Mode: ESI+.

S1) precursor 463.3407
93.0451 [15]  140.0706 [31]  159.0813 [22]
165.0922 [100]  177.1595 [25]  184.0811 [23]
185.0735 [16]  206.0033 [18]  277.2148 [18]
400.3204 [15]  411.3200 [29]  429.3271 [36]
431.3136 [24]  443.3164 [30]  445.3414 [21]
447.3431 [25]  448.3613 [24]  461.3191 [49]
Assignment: Neutral losses: CH4O to 431.3136. Low-mass fragments fit 140.0706 C7H10NO2+, 93.0451 C5H5N2+. Retention time: 526 s.

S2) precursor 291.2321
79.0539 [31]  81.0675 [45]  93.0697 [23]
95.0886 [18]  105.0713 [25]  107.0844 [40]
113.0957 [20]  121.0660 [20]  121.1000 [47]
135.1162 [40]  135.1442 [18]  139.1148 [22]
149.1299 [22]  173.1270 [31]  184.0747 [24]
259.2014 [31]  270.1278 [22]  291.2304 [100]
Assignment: Low-mass fragments fit 135.1162 C10H15+, 113.0957 C7H13O+, 93.0697 C7H9+, 79.0539 C6H7+. Retention time: 527 s.

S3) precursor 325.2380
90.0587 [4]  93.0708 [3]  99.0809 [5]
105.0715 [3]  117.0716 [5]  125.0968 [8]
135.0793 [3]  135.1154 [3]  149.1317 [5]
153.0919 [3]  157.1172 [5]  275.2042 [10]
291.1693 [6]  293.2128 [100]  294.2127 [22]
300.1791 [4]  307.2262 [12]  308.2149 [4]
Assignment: Ion formula probably C19H33O4+. This scan alone may not settle the call. Retention time: 527 s.

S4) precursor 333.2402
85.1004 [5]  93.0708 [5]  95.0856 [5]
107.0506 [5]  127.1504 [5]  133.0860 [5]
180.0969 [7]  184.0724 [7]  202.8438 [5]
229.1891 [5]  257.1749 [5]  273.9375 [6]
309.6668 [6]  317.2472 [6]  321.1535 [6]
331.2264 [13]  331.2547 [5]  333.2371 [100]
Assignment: Low-mass fragments fit 133.0860 C6H13O3+, 95.0856 C7H11+. Retention time: 529 s.

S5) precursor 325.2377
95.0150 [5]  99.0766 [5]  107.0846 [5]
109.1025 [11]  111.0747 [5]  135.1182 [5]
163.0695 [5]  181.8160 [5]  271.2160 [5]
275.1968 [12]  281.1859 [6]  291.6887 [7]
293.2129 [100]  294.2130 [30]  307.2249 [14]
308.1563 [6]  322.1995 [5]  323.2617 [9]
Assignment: Ion formula probably C19H33O4+. Retention time: 529 s.

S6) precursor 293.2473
81.0697 [70][C6H9+]  93.0697 [13][C7H9+]  95.0852 [100][C7H11+ (loss of C12H22O2)]
109.1014 [52][C8H13+ (loss of C11H20O2)]  121.1005 [11][C9H13+ (loss of C10H20O2)]  123.1173 [48][C9H15+ (loss of C10H18O2)]
135.1187 [15]  137.1335 [33]  149.1338 [9]
151.1478 [10][C11H19+ (loss of C8H14O2)]  159.1142 [10]  161.1329 [12][C12H17+ (loss of C7H16O2)]
173.1322 [14]  177.1288 [12]  205.1600 [10]
243.2118 [16]  261.2221 [25]  293.2468 [81][precursor]
Assignment: Tentatively the lipid FA 18:3 methyl ester (C19H32O2, [M+H]+). Retention time: 530 s.

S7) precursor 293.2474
81.0696 [56][C6H9+]  95.0854 [61][C7H11+ (loss of C12H22O2)]  96.0873 [8]
107.0850 [9][C8H11+ (loss of C11H22O2)]  109.1012 [44][C8H13+ (loss of C11H20O2)]  121.1004 [9][C9H13+ (loss of C10H20O2)]
123.1164 [35][C9H15+ (loss of C10H18O2)]  133.0998 [9]  135.1167 [12][C10H15+ (loss of C9H18O2)]
137.1323 [23][C10H17+ (loss of C9H16O2)]  147.1167 [9][C11H15+ (loss of C8H18O2)]  149.1322 [10][C11H17+ (loss of C8H16O2)]
151.1474 [12][C11H19+ (loss of C8H14O2)]  173.1324 [10]  237.1849 [8][C15H25O2+ (loss of C4H8)]
243.2126 [15]  261.2223 [26]  293.2480 [100][precursor]
Assignment: Tentatively the lipid FA 18:3 methyl ester (C19H32O2, [M+H]+). Retention time: 531 s.

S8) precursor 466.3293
135.1143 [2]  142.0306 [3]  155.0106 [4][C3H8O5P+]
175.1469 [3]  184.0752 [4]  294.2706 [3]
294.3159 [78][C20H40N+ (loss of C3H9O6P)]  295.3182 [19]  312.3289 [19]
313.3313 [6]  392.2890 [5]  423.2881 [5]
429.3326 [5]  431.3349 [2]  447.3518 [3]
448.3214 [10]  449.3241 [3]  466.3294 [100][precursor]
Assignment: Tentatively the lipid LPE O-18:1 (C23H48NO6P, [M+H]+). This scan alone may not settle the call. Retention time: 531 s.

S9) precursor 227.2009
81.0700 [24][C6H9+ (loss of C8H18O2)]  83.0854 [28][C6H11+ (loss of C8H16O2)]  95.0856 [19][C7H11+ (loss of C7H16O2)]
97.0650 [16][C6H9O+ (loss of C8H18O)]  97.1007 [31][C7H13+ (loss of C7H14O2)]  109.1004 [27][C8H13+ (loss of C6H14O2)]
111.1170 [17][C8H15+ (loss of C6H12O2)]  115.0761 [16][C6H11O2+ (loss of C8H16)]  121.1020 [48][C9H13+ (loss of C5H14O2)]
129.0960 [25]  135.1161 [52]  139.1112 [17][C9H15O+ (loss of C5H12O)]
149.1327 [26][C11H17+ (loss of C3H10O2)]  153.1280 [24][C10H17O+ (loss of C4H10O)]  167.1451 [22]
191.1785 [100][C14H23+ (loss of 2 H2O)]  192.1843 [18]  209.1903 [71][C14H25O+ (loss of H2O)]
Assignment: [M+H]+ of C14H26O2; a weak lead is delta-Tetradecalactone, CCCCCCCCCC1CCCC(=O)O1 or something close to it. Retention time: 532 s.
Structure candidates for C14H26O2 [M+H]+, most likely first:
delta-Tetradecalactone, CCCCCCCCCC1CCCC(=O)O1, p=36%
gamma-Tetradecalactone, CCCCCCCCCCC1CCC(=O)O1, p=7%
8-heptyloxocan-2-one, CCCCCCCC1CCCCCC(=O)O1, p=4%
other, p=53%

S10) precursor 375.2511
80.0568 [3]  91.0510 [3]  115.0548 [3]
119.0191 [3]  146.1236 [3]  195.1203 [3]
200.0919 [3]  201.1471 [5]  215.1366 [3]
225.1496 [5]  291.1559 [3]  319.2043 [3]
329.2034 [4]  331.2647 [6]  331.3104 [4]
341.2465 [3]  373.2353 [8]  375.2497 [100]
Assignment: Ion formula probably C21H36NaO4+. This scan alone may not settle the call. Retention time: 532 s.

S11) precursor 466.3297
142.0252 [3][C2H9NO4P+]  155.0098 [5][C3H8O5P+]  184.0735 [5][C5H15NO4P+]
291.2354 [5]  294.3161 [56][C20H40N+ (loss of C3H9O6P)]  295.3196 [17]
312.3264 [20][C20H42NO+ (loss of C3H7O5P)]  313.3309 [3]  392.2888 [4]
423.2897 [7]  427.3317 [3]  429.3315 [4]
447.3426 [5]  448.3199 [13]  449.3271 [4]
463.3374 [5]  464.3377 [3]  466.3307 [100][precursor]
Assignment: C23H49NO6P+; most likely C23H48NO6P as [M+H]+. No structure assigned. Class: Glycerophospholipids. Retention time: 532 s.

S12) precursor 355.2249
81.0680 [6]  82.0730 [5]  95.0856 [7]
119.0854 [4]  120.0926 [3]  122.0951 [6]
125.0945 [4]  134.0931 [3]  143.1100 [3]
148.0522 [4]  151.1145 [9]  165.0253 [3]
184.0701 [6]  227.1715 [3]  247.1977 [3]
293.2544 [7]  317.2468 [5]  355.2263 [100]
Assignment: Low-mass fragments fit 119.0854 C9H11+, 95.0856 C7H11+. Retention time: 533 s.

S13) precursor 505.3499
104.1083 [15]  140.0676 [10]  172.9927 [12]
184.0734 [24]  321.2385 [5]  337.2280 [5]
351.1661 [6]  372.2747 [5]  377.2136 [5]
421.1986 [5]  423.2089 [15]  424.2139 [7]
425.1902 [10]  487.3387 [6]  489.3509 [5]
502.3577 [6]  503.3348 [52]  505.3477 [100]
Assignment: Neutral losses: H2O to 487.3387. Retention time: 534 s.

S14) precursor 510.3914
86.0965 [5][C5H12N+]  104.1069 [62][C5H14NO+]  105.1104 [2]
124.9985 [10]  166.0623 [2]  181.0255 [2]
184.0735 [18][C5H15NO4P+]  359.2629 [2]  379.2484 [1]
425.2050 [2]  426.2034 [1]  472.3606 [2]
473.3599 [2]  489.3493 [2]  507.3592 [5]
508.3748 [13]  510.3913 [100][precursor]
Assignment: C26H57NO6P+; most likely C26H56NO6P as [M+H]+. No structure assigned. Class: Glycerophospholipids. Retention time: 534 s.

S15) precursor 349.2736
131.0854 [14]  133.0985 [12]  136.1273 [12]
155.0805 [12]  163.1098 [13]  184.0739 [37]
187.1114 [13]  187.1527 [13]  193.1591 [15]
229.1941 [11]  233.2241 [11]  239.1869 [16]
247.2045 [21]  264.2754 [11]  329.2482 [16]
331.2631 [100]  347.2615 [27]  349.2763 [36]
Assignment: Neutral losses: H2O to 331.2631. Low-mass fragments fit 131.0854 C10H11+. Retention time: 534 s.

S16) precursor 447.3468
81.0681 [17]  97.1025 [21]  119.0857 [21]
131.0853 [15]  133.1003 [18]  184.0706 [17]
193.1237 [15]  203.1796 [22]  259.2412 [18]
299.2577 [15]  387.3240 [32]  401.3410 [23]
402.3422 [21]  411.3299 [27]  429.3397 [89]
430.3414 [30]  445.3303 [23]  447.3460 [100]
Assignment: Neutral losses: CH2O2 to 401.3410. Low-mass fragments fit 131.0853 C10H11+, 119.0857 C9H11+. Retention time: 536 s.

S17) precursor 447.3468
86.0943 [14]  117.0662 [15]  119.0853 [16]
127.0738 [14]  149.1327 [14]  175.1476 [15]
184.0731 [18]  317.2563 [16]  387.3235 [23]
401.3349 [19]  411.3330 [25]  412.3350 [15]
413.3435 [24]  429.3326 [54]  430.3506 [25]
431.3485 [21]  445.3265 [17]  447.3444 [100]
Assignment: Low-mass fragments fit 149.1327 C11H17+, 119.0853 C9H11+, 117.0662 C4H9N2O2+. Retention time: 537 s.

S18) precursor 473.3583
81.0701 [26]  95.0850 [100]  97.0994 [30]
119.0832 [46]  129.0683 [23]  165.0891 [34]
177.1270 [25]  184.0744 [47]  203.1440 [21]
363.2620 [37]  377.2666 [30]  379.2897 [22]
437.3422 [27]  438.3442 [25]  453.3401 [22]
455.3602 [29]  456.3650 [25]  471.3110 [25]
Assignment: Low-mass fragments fit 95.0850 C7H11+, 81.0701 C6H9+. Retention time: 537 s.

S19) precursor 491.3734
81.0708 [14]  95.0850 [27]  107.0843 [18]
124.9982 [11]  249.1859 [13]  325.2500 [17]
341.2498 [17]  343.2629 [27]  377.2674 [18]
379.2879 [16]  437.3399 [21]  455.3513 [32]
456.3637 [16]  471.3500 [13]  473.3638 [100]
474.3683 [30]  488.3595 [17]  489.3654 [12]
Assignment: The ion is C30H51O5+. Retention time: 537 s.

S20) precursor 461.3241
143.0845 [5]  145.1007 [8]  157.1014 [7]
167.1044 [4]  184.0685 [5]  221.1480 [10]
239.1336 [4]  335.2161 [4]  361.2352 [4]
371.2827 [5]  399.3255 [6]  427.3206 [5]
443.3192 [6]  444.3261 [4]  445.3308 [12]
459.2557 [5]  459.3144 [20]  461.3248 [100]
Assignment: Ion formula probably C26H46NaO5+. Another ion of the same compound would help confirm this. Retention time: 537 s.

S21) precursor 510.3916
86.0963 [10][C5H12N+]  104.1066 [60][C5H14NO+]  105.1112 [3]
124.9993 [13][C2H6O4P+]  166.0619 [4][C5H13NO3P+]  181.0257 [6][C5H10O5P+]
184.0730 [29][C5H15NO4P+]  240.1002 [6]  508.3773 [100]
510.3917 [96][precursor]
Assignment: The ion is C26H57NO6P+. Class: Glycerophospholipids. Retention time: 538 s.

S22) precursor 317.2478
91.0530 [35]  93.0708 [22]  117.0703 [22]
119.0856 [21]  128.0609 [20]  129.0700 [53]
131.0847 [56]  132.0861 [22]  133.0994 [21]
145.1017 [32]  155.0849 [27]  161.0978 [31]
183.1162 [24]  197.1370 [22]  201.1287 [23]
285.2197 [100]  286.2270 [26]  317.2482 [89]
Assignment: C21H33O2+; most likely C21H32O2 as [M+H]+. No structure assigned. Retention time: 538 s.

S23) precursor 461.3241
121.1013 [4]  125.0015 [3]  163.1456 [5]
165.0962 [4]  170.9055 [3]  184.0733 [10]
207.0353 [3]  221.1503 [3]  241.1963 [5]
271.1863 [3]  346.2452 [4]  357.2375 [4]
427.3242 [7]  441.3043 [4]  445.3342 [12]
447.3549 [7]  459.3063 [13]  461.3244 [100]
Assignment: Low-mass fragments fit 121.1013 C9H13+. Retention time: 538 s.

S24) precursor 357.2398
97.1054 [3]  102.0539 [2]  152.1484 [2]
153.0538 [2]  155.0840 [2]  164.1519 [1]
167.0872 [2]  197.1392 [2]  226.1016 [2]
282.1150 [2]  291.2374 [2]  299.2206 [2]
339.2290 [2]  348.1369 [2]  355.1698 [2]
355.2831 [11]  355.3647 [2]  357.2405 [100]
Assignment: The ion is C21H32F3O+. This scan alone may not settle the call. Retention time: 539 s.

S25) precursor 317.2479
91.0543 [21][C7H7+]  93.0677 [17]  95.0861 [21][C7H11+]
117.0697 [43][C9H9+]  119.0839 [17]  129.0700 [38][C10H9+ (loss of C11H24O2)]
131.0855 [32][C10H11+ (loss of C11H22O2)]  145.1003 [27][C11H13+ (loss of C10H20O2)]  161.0946 [17]
169.1003 [22][C13H13+ (loss of C8H20O2)]  173.0957 [21][C12H13O+ (loss of C9H20O)]  183.1171 [18]
201.1287 [23]  243.2077 [18]  267.2099 [56][C20H27+ (loss of CH6O2)]
285.2220 [59]  286.2284 [22][C20H30O+•]  317.2474 [100][precursor]
Assignment: The ion is C21H33O2+. This scan alone may not settle the call. Retention time: 539 s.

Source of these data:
Organism: Homo sapiens
Instrument: maXis 4G
Study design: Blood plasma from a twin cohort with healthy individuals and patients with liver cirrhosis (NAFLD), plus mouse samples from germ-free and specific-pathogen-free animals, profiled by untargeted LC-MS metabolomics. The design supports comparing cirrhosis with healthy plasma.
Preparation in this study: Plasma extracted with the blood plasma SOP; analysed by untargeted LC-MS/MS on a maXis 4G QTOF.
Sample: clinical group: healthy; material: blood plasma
Study: Nobel twin study blood plasma
Tags: blood, serum, twins, NAFLD, Cirrhosis
